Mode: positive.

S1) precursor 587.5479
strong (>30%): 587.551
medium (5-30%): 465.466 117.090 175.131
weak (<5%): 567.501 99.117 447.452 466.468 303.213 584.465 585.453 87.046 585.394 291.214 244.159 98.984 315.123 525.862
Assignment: Best ion formula, uncertain: C36H72N2NaO2+. Another ion of the same compound would help confirm this. tR 9.1 min.

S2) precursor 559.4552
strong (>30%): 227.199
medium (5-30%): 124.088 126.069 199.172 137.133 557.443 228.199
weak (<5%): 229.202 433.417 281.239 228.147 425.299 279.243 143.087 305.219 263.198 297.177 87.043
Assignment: The ion is C32H63O7+. A better scan would help confirm this. Estimated probability 0.92. tR 9.2 min.
Peak assignments: 227.199: C14H27O2+ | 137.133: C10H17+
Structure candidates for C32H62O7 [M+H]+, most likely first: CCCCCCCCCCCC(=O)OCCOCCOCCOCCOC(=O)CCCCCCCCCCC 17% | other 83%

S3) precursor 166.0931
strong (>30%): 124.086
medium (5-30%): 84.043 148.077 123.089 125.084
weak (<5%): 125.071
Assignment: By mass alone: 84.043 C4H6NO+. Often a marker: 84.043 (glutamate or glutamine fragment); isomers are possible. tR 9.3 min.

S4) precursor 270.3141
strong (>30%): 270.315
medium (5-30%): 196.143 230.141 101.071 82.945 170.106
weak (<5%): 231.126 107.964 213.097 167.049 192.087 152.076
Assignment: Best ion formula, uncertain: C18H40N+. A better scan would help confirm this. tR 9.4 min.

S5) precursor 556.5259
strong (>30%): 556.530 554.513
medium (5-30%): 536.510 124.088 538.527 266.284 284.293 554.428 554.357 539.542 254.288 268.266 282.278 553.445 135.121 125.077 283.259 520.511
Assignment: The ion is C34H70NO4+. A better scan would help confirm this. tR 9.4 min.

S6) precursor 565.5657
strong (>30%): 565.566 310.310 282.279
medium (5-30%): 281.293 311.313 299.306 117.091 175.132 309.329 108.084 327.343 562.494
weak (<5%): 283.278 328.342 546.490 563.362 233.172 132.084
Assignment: Likely N-[2-(hexadecanoylamino)ethyl]octadecanamide, CCCCCCCCCCCCCCCCCC(=O)NCCNC(=O)CCCCCCCCCCCCCCC or a close isomer (C36H72N2O2, [M+H]+). Class: Fatty Acyls. A better scan would help confirm this. Estimated probability 0.73. tR 9.0 min.
Peak assignments: 565.566: precursor | 310.310: C20H40NO+ | 299.306: C18H39N2O+ | 282.279: C18H36NO+ | 281.293: C18H37N2+ | 117.091: C6H13O2+
Structure candidates for C36H72N2O2 [M+H]+, most likely first: N-[2-(hexadecanoylamino)ethyl]octadecanamide, CCCCCCCCCCCCCCCCCC(=O)NCCNC(=O)CCCCCCCCCCCCCCC 73% | other 27%

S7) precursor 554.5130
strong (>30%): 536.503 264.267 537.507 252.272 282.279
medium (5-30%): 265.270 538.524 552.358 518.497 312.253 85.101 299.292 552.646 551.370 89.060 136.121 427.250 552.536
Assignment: Likely the lipid Cer 34:1;O3 (C34H67NO4, [M+H]+). Estimated probability 0.75. tR 9.5 min.
Peak assignments: 536.503: C34H66NO3+ loss of H2O | 312.253: C18H34NO3+ | 299.292: C19H39O2+ | 282.279: C18H36NO+ | 264.267: C18H34N+ | 85.101: C6H13+

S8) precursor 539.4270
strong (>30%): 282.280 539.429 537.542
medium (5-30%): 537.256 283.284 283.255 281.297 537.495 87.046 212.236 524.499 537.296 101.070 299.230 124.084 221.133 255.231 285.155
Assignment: Best ion formula, uncertain: C30H60NaO6+. Another ion of the same compound would help confirm this. Some main peaks are unassigned, so the spectrum may be mixed. tR 9.2 min.

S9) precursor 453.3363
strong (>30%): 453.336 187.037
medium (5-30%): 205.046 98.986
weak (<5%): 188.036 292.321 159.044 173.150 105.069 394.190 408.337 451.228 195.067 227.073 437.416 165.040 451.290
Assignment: The ion is C30H45O3+. A better scan would help confirm this. tR 9.2 min.

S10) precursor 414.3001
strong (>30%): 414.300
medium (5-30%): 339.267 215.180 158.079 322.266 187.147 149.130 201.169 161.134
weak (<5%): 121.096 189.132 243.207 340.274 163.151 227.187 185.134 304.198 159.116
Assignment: The ion is C26H40NO3+. tR 9.5 min.

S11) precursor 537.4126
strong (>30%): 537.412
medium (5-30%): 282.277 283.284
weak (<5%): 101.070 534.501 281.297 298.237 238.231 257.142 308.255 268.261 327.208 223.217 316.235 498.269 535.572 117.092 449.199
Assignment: Best ion formula, uncertain: C30H58NaO6+. Another ion of the same compound would help confirm this. tR 9.3 min.

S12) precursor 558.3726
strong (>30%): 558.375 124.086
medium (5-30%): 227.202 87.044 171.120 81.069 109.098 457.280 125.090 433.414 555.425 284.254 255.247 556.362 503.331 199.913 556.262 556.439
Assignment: By mass alone: 124.086 C6H10N3+, 87.044 C4H7O2+. tR 9.1 min.

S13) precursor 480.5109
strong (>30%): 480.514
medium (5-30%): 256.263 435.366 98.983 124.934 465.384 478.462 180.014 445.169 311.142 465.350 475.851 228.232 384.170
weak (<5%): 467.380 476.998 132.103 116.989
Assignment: Best ion formula, uncertain: C32H66NO+. A better scan would help confirm this. tR 9.5 min.

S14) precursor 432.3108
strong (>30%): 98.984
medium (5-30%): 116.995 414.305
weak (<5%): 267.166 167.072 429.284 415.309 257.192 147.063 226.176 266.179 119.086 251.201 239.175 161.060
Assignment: The ion is C26H42NO4+. A better scan would help confirm this. Some main peaks are unassigned, so the spectrum may be mixed. tR 9.5 min.

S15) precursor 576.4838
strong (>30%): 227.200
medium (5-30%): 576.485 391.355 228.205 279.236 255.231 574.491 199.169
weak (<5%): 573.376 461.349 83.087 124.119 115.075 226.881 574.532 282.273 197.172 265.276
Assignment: Best ion formula, uncertain: C32H66NO7+. Estimated probability 0.60. tR 9.2 min.
Peak assignments: 576.485: precursor | 461.349: C25H49O7+ loss of C7H17N | 255.231: C16H31O2+ | 227.200: C14H27O2+ | 199.169: C12H23O2+ | 115.075: C6H11O2+

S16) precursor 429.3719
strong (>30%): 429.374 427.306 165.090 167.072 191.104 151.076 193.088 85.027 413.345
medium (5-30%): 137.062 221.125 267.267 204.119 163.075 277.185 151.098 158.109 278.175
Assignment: The ion is C29H49O2+. A better scan would help confirm this. Some main peaks are unassigned, so the spectrum may be mixed. tR 9.1 min.

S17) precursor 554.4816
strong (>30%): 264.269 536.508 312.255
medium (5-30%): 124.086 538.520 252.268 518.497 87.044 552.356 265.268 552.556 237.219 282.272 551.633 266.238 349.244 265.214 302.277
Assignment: Best ion formula, uncertain: C33H64NO5+. A better scan would help confirm this. Some main peaks are unassigned, so the spectrum may be mixed. tR 9.5 min.

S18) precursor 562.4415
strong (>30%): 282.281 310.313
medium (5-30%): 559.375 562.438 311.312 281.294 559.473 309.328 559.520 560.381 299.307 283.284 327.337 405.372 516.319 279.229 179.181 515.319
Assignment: Best ion formula, uncertain: C32H61NNaO5+. Another ion of the same compound would help confirm this. tR 9.3 min.

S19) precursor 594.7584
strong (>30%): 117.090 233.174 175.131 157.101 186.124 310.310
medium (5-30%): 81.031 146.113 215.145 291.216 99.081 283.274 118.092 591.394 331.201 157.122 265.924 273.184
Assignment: By mass alone: 157.122 C9H17O2+, 157.101 C12H13+, 99.081 C6H11O+. tR 9.2 min.

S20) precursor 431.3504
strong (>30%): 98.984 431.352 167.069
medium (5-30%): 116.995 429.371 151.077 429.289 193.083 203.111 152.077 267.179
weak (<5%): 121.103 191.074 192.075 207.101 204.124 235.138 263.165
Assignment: Best ion formula, uncertain: C28H47O3+. A better scan would help confirm this. tR 9.2 min.

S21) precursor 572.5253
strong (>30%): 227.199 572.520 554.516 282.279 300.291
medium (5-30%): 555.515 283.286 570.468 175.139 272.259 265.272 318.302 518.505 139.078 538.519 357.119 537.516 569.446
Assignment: C34H70NO5+; most likely C34H69NO5 as [M+H]+. No structure assigned. Class: Sphingolipids. Estimated probability 0.80. tR 9.2 min.
Peak assignments: 572.520: precursor | 554.516: C34H68NO4+ loss of H2O | 300.291: C18H38NO2+ | 282.279: C18H36NO+ | 272.259: C16H34NO2+ | 227.199: C14H27O2+

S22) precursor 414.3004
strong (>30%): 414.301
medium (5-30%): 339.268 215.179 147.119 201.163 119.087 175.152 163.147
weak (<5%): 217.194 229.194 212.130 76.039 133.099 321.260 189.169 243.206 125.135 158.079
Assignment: The ion is C26H40NO3+. tR 9.1 min.

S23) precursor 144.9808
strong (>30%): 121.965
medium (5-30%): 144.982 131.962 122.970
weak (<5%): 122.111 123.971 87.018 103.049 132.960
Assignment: Likely inorganic or metal-containing ion. Estimated probability 0.80. tR 9.3 min.

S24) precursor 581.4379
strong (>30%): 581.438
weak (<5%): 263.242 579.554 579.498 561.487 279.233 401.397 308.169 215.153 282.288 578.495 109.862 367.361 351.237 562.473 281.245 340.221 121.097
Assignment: Best ion formula, uncertain: C32H62NaO7+. A better scan would help confirm this. tR 9.2 min.

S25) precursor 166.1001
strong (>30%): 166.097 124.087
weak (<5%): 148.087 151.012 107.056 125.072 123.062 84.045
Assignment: C8H12N3O+; most likely C8H11N3O as [M+H]+. No structure assigned. Estimated probability 0.82. tR 9.2 min.
Peak assignments: 166.097: precursor | 148.087: C8H10N3+ loss of H2O | 124.087: C6H10N3+ loss of C2H2O
Structure candidates for C8H11N3O [M+H]+, most likely first: CC(=O)Nc1ccc(C)c(N)n1 (in silico) 8% | N-(2,4-diaminophenyl)acetamide, CC(=O)Nc1ccc(N)cc1N 8% | CC(=O)Nc1nc(N)ccc1C (in silico) 4% | CC(=O)Nc1cc(C)cc(N)n1 (in silico) 4% | other 76%

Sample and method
Organism or sample type: Homo sapiens
Instrument: maXis
Preparation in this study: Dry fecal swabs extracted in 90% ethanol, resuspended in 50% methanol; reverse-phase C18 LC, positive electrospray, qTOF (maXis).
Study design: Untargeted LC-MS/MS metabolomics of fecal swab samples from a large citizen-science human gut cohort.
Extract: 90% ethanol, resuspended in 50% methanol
Clinical group: unhealthy (not otherwise specified)
Material: feces
Data set: AmericanGut3K dataset
